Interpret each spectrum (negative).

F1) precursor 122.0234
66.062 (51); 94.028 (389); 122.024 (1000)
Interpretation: Reads as inorganic or metal-containing ion. This scan alone may not settle the call. It comes off at 10.2 min. Energy setting: 21.5.

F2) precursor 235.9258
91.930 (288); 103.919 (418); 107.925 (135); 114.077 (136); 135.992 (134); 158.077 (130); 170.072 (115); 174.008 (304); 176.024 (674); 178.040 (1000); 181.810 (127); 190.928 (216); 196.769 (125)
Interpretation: Reads as inorganic or metal-containing ion. This scan alone may not settle the call. It comes off at 10.2 min. Energy setting: 21.5.

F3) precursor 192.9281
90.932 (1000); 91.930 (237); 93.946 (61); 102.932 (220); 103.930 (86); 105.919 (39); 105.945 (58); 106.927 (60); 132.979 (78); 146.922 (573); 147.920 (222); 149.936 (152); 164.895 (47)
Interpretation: Reads as inorganic or metal-containing ion. It comes off at 10.2 min. Energy setting: 21.5.

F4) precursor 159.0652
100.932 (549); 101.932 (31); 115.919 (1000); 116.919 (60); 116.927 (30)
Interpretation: Reads as inorganic or metal-containing ion. The spectrum may be mixed. It comes off at 10.2 min. Energy setting: 21.5.

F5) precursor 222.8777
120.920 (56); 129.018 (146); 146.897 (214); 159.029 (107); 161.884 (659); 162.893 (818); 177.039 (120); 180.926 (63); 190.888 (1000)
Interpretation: Reads as inorganic or metal-containing ion. It comes off at 10.2 min. Energy setting: 21.5.

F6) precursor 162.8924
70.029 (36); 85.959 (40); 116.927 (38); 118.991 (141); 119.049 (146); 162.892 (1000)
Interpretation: Reads as inorganic or metal-containing ion. This scan alone may not settle the call. It comes off at 10.2 min. Energy setting: 21.5.

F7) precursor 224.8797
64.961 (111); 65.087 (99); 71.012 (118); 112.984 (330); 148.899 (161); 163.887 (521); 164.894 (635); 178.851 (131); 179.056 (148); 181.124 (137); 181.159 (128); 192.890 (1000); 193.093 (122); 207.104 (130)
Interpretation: Reads as inorganic or metal-containing ion. The spectrum may be mixed. It comes off at 10.3 min. Energy setting: 21.5.

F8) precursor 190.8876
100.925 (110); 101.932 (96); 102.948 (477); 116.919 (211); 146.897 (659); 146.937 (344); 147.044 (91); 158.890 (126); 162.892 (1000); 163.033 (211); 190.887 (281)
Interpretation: Reads as inorganic or metal-containing ion. The spectrum may be mixed. It comes off at 10.3 min. Energy setting: 21.5.

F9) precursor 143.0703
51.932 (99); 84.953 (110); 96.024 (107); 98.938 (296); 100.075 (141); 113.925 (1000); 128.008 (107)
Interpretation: Reads as inorganic or metal-containing ion. This scan alone may not settle the call. The spectrum may be mixed. It comes off at 10.3 min. Energy setting: 21.5.

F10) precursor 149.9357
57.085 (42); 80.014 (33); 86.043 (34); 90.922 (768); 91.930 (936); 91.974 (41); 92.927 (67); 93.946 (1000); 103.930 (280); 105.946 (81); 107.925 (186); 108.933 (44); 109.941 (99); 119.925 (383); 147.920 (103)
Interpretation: Reads as inorganic or metal-containing ion. It comes off at 10.3 min. Energy setting: 21.5.

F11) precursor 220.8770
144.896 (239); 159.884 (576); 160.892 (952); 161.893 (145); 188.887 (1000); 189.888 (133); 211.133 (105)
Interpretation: Reads as inorganic or metal-containing ion. It comes off at 10.2 min. Energy setting: 21.5.

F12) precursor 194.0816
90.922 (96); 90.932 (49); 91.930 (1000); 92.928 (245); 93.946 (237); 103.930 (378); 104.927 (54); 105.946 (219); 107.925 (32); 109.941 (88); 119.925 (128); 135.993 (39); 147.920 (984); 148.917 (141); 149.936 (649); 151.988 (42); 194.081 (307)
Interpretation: Reads as inorganic or metal-containing ion. The spectrum may be mixed. It comes off at 10.3 min. Energy setting: 21.5.

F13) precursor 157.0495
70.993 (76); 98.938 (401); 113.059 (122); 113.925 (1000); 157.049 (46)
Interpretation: Reads as inorganic or metal-containing ion. The spectrum may be mixed. It comes off at 10.2 min. Energy setting: 21.5.

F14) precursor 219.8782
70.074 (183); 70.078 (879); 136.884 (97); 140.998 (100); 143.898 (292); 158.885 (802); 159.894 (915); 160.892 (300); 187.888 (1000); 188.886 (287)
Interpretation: Reads as inorganic or metal-containing ion. It comes off at 10.2 min. Energy setting: 21.5.

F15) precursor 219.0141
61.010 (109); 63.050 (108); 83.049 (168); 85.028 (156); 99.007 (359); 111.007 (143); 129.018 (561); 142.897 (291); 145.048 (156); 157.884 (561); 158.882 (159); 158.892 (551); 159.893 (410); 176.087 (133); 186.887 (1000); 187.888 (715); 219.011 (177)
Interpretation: Reads as inorganic or metal-containing ion. It comes off at 10.3 min. Energy setting: 21.5.

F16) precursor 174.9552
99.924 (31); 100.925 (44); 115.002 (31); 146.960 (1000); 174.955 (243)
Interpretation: Reads as inorganic or metal-containing ion. It comes off at 10.2 min. Energy setting: 21.5.

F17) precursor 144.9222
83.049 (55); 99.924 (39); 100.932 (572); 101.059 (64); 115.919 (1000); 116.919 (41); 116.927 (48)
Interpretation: Reads as inorganic or metal-containing ion. It comes off at 10.2 min. Energy setting: 21.5.

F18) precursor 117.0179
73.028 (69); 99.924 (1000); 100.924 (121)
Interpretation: Reads as inorganic or metal-containing ion. The spectrum may be mixed. It comes off at 10.3 min. Energy setting: 21.5.

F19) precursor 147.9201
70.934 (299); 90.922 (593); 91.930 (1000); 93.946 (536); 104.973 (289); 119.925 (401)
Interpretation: Reads as inorganic or metal-containing ion. It comes off at 10.3 min. Energy setting: 21.5.

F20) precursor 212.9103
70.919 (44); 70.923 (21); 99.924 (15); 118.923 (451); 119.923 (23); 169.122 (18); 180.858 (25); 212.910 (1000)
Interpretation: Reads as inorganic or metal-containing ion. This scan alone may not settle the call. It comes off at 10.2 min. Energy setting: 21.5.

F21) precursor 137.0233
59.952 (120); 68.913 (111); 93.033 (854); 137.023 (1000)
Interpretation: Reads as inorganic or metal-containing ion. This scan alone may not settle the call. It comes off at 10.2 min. Energy setting: 21.5.

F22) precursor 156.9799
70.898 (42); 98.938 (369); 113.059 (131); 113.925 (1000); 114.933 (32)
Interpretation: Reads as inorganic or metal-containing ion. It comes off at 10.3 min. Energy setting: 21.5.

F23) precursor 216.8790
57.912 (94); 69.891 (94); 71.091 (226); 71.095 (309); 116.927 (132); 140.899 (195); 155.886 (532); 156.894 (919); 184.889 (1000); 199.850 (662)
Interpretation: Reads as inorganic or metal-containing ion. It comes off at 10.2 min. Energy setting: 21.5.

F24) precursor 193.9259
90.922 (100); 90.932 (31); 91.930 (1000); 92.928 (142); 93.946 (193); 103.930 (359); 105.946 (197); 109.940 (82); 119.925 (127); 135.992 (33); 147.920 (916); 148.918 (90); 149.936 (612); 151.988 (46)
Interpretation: Reads as inorganic or metal-containing ion. It comes off at 10.2 min. Energy setting: 21.5.

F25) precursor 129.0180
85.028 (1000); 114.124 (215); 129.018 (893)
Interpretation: Reads as inorganic or metal-containing ion. This scan alone may not settle the call. The spectrum may be mixed. It comes off at 10.3 min. Energy setting: 21.5.

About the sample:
Source: Solanum lycopersicum
Mass spectrometer: Thermo Q Exactive Plus Orbitrap
Preparation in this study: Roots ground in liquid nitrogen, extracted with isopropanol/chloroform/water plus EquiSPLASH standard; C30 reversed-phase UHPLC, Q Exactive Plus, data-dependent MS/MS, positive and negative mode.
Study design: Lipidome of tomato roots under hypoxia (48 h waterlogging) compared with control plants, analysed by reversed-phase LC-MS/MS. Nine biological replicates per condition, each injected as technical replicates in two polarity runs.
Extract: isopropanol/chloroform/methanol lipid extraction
Method: C30 reversed phase, negative mode
Strain: Moneymaker
Material: roots
Treatment: hypoxia (48 h waterlogging)
Title: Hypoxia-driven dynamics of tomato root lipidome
